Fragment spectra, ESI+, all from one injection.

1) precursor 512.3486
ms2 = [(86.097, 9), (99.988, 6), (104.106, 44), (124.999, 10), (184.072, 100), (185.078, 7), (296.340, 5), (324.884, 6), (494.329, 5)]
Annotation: Peaks explained: 124.999 C2H6O4P+, 104.106 C5H14NO+, 86.097 C5H12N+. Ion formula probably C25H55NO5PS+. It comes off at 5.0 min.

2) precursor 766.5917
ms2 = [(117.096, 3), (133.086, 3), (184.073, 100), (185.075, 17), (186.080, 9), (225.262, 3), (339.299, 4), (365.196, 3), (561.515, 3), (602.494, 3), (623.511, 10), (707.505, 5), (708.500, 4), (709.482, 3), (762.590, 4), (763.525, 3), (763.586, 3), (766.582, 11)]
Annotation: Peaks explained: 708.500 C39H71N3O6P+, 707.505 C40H72N2O6P+. Tentatively the lipid SM 38:6;O2 (C43H77N2O6P, [M+NH4]+). It comes off at 10.3 min.

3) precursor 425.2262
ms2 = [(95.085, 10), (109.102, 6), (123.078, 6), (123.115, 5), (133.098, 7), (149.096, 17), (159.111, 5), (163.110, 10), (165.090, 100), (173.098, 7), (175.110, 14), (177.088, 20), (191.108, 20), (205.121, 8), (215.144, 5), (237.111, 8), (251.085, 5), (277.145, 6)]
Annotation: Reads as siloxane background ion. This scan alone may not settle the call. It comes off at 10.6 min.

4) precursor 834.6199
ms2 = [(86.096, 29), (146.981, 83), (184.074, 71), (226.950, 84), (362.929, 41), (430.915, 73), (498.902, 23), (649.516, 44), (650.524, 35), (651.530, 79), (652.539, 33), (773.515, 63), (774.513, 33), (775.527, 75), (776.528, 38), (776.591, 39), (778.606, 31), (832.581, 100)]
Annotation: Ion formula probably C47H90KNO6P+. This ion alone may not settle the call. It comes off at 12.1 min.

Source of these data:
Organism or sample type: Homo sapiens
Instrument: maXis
Preparation in this study: Stool extracted overnight at 4 C in 70% methanol with sulfamethoxazole standard, diluted 1:4; Kinetex C18 UPLC, Bruker maxis qTOF, positive mode, data-dependent MS2.
Clinical group: inflammatory bowel disease
Material: blood serum
Title: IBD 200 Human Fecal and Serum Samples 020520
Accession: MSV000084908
